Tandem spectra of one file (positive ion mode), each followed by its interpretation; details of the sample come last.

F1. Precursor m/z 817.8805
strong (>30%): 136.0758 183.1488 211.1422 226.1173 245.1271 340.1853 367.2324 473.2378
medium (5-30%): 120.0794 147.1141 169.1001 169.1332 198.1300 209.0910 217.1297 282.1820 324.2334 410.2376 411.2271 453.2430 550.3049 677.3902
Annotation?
Fragments with one fitting formula: 169.1332 C9H17N2O+, 169.1001 C13H13+, 136.0758 C8H10NO+. RT 4.7 min.

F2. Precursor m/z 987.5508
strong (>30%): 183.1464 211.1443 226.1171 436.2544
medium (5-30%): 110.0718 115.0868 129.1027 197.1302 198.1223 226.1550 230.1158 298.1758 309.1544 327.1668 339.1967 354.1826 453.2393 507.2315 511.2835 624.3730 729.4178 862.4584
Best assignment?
Fragments with one fitting formula: 129.1027 C6H13N2O+, 115.0868 C5H11N2O+. RT 5.0 min.

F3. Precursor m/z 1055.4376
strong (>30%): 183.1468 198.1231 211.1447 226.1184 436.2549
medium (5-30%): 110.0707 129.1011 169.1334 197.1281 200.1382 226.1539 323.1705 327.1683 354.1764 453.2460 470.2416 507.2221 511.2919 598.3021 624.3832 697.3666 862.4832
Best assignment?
Fragments with one fitting formula: 169.1334 C9H17N2O+, 110.0707 C5H8N3+. RT 5.0 min.

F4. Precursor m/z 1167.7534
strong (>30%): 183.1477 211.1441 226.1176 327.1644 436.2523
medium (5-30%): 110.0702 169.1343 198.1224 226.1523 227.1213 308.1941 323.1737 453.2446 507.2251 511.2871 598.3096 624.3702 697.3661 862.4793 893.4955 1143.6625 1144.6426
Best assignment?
Fragments with one fitting formula: 110.0702 C5H8N3+. RT 5.0 min.

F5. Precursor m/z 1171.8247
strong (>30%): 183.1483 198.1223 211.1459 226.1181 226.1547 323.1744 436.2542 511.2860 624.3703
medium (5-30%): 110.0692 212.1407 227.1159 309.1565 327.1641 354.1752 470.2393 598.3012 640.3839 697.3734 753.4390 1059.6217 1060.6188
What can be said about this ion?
No annotation. RT 5.0 min.

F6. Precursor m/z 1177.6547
strong (>30%): 211.1425 226.1189 323.1670 [C10H23N6O6+] 341.1788 697.3689
medium (5-30%): 120.0815 183.1491 [C10H19N2O+] 198.1227 [C9H16N3O2+] 226.1565 339.2066 342.1902 436.2486 453.2451 470.2365 511.2782 624.3696 625.3782 881.5538 887.4603 905.4841 906.5038 1059.6157
Identity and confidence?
Ion formula probably C63H94ClN6O13+. Confidence 0.54. RT 5.1 min.

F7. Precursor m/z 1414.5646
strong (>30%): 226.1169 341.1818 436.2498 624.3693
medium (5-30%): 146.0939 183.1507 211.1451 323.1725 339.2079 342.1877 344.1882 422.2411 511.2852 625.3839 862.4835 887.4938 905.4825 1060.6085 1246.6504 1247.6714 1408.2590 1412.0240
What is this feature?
Unknown. RT 5.1 min.

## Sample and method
Source: Homo sapiens
Mass spectrometer: maXis
Material: breast milk
Extract: methanol-water (4:1)
Method: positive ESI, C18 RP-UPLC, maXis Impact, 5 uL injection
Clinical group: healthy
Tags: breast milk, GNPS, SEED CMI
